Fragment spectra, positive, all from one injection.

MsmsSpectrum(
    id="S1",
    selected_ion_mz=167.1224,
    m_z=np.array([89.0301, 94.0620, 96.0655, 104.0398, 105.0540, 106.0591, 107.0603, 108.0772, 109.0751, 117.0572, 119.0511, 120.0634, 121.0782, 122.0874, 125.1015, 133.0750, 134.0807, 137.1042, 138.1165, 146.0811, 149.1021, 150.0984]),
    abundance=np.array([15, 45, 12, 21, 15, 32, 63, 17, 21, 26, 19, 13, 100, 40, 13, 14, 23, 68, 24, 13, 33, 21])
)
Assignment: Unknown. Retention 7.4 min.

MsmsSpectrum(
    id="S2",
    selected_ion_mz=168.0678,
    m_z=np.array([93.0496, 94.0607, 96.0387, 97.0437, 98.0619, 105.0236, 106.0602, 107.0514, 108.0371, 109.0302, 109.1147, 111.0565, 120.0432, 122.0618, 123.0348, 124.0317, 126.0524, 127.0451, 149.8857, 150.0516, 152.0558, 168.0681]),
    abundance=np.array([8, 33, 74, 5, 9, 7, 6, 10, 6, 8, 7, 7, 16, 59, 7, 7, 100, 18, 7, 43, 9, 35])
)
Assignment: Mass differences fit CH2O2 to 122.0618. Low-mass fragments fit 98.0619 C5H8NO+. Retention 12.0 min.

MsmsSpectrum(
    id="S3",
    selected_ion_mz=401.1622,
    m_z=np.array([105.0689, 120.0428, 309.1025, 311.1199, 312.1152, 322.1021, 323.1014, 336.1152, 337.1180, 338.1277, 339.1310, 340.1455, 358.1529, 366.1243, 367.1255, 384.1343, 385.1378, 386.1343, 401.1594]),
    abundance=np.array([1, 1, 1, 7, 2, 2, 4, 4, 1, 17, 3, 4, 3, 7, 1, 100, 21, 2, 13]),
    ann=["", "", "", "C21H15N2O+ (C2H6N2O2 lost)", "", "", "", "C22H14N3O+ (CH7NO2 lost)", "", "C22H16N3O+ (CH5NO2 lost)", "", "C22H18N3O+ (CH3NO2 lost)", "", "C23H16N3O2+ (H2O + NH3 lost)", "", "C23H18N3O3+ (NH3 lost)", "", "", "C23H21N4O3+ precursor"]
)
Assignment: Ion formula probably C23H21N4O3+. Confidence 0.61. Retention 10.1 min.

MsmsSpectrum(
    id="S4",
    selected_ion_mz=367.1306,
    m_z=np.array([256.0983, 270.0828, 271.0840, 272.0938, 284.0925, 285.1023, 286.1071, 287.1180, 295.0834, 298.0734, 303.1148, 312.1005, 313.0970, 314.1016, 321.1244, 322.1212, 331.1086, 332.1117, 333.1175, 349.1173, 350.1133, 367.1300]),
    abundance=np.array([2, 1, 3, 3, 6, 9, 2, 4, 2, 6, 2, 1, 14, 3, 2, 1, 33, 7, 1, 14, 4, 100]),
    ann=["C15H14NO3+ (C5H5NO2 lost)", "", "", "C15H14NO4+ (C5H5NO lost)", "C16H14NO4+ (C4H5NO lost)", "C19H13N2O+ (CH6O4 lost)", "", "C19H15N2O+ (CH4O4 lost)", "", "C16H12NO5+ (C4H7N lost)", "C19H15N2O2+ (CH2O2 + H2O lost)", "", "C20H13N2O2+ (3 H2O lost)", "", "C19H17N2O3+ (CH2O2 lost)", "", "C20H15N2O3+ (2 H2O lost)", "", "", "C20H17N2O4+ (H2O lost)", "", "C20H19N2O5+ precursor"]
)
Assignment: Ion formula probably C20H19N2O5+. Confidence 0.66. Retention 8.2 min.

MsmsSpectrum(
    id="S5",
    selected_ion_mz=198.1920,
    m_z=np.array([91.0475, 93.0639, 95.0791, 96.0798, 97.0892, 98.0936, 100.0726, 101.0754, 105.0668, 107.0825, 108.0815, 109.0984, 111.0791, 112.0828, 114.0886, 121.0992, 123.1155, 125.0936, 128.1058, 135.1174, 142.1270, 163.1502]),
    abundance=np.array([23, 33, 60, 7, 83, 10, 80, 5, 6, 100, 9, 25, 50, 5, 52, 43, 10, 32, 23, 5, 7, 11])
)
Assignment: No annotation. Retention 11.9 min.

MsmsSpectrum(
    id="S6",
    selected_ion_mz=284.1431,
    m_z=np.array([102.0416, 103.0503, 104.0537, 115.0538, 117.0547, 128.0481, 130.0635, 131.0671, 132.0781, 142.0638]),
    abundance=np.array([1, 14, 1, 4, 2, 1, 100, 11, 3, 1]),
    ann=["", "C3H7N2O2+ (C13H11N lost)", "", "", "", "", "C9H8N+ (C7H10N2O2 lost)", "", "", ""]
)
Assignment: [M+H]+ of C16H17N3O2; a weak lead is cyclo(L-Trp-L-Pro), O=C1NC(Cc2c[nH]c3ccccc23)C(=O)N2CCCC12 or something close to it. Confidence 0.54. Retention 9.3 min.
Possible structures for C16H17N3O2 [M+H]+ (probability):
cyclo(L-Trp-L-Pro), O=C1NC(Cc2c[nH]c3ccccc23)C(=O)N2CCCC12, p=0.40
not listed, p=0.60

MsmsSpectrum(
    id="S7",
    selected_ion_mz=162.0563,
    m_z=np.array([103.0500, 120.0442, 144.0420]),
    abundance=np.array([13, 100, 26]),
    ann=["", "C7H6NO+ (C2H2O lost)", ""]
)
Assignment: Likely formula C9H7NO2 ([M+H]+, ion C9H8NO2+). Confidence 0.83. Retention 9.5 min.
Possible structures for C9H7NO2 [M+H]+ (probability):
2,4-Quinolinediol, Oc1cc(O)c2ccccc2n1, p=0.37
not listed, p=0.63

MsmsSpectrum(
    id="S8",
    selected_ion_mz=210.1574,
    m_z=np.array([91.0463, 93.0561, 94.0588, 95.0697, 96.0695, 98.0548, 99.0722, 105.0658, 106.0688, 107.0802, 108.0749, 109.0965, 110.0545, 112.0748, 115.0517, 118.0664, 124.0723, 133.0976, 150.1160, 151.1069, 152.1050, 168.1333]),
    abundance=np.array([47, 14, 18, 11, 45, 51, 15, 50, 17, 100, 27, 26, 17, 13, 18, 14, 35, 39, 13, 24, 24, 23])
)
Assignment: Not annotated. Retention 12.0 min.

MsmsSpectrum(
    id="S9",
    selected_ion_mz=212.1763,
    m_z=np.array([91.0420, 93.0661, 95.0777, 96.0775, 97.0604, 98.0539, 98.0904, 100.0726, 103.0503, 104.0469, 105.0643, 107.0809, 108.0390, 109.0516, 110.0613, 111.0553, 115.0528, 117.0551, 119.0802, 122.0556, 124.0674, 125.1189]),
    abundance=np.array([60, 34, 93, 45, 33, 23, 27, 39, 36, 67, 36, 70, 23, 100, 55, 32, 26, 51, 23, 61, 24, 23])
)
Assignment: Unassigned. Retention 9.7 min.

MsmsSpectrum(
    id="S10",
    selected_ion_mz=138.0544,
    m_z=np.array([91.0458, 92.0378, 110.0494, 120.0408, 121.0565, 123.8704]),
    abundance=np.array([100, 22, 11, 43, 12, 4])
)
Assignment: Ion formula probably C7H8NO2+. A better scan would help confirm this. Much of the strong signal is not assigned to this ion. Retention 9.5 min.

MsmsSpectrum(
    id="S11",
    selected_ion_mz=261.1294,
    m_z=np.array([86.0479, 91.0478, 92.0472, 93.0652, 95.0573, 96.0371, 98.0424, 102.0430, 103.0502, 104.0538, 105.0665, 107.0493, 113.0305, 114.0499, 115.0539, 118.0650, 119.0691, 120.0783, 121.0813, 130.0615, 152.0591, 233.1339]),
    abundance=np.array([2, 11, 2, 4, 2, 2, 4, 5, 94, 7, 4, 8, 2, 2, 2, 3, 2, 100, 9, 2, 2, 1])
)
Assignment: Tentative formulas, best first: C11H21N2O3S+ (85% of fragment height). Retention 6.8 min.

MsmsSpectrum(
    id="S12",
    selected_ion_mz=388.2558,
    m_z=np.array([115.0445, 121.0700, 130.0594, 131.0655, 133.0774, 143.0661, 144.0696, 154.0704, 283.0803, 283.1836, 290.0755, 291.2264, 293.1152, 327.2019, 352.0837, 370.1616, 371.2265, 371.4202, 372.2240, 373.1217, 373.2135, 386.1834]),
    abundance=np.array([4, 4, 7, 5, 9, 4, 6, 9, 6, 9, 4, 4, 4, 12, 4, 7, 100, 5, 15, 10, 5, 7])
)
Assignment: Mass differences fit NH3 to 371.2265. Retention 6.7 min.

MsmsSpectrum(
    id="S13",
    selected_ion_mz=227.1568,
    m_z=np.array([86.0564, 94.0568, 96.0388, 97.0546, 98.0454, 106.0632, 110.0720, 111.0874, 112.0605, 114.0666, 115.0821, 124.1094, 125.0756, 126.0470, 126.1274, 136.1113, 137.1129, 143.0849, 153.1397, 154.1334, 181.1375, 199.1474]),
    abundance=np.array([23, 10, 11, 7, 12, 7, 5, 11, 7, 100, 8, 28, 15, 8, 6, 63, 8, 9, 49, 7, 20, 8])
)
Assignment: Low-mass fragments fit 153.1397 C9H17N2+, 126.1274 C8H16N+. Retention 6.4 min.

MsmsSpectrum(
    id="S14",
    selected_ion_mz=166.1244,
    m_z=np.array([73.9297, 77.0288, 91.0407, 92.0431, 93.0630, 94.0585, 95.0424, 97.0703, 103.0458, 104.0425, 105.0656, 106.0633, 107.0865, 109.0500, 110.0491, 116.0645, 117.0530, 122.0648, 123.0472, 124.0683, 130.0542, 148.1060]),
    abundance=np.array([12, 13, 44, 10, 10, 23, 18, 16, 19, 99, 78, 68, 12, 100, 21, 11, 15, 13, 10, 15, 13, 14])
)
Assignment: Ion formula probably C10H16NO+. A better scan would help confirm this. Much of the strong signal is not assigned to this ion. Retention 12.5 min.

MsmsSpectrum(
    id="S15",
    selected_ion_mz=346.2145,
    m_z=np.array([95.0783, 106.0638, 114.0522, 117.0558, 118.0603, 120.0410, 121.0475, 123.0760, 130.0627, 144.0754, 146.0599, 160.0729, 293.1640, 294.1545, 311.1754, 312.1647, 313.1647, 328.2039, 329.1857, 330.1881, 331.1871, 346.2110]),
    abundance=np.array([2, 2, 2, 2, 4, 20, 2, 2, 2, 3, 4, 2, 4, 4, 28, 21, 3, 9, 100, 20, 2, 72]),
    ann=["", "", "", "", "C3H8N3O2+", "", "", "", "", "", "", "", "", "", "C19H23N2O2+ (H2O + NH3 lost)", "", "", "C19H26N3O2+ (H2O lost)", "C19H25N2O3+ (NH3 lost)", "", "", "C19H28N3O3+ precursor"]
)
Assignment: Ion formula probably C19H28N3O3+. Confidence 0.51. Retention 10.3 min.

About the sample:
Listed for the study as a whole: Salinispora, Pseudomonas stutzeri, Pseudomonas plecoglossicida, Bacillus velezensis
MS platform: micrOTOF-Q II
Preparation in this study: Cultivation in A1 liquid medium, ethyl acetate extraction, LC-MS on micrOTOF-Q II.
Extract: ethyl acetate
Medium: A1 liquid medium
Material: culture extract
Project: Dataset Creation from GNPS Molcular Networking - LOTE03
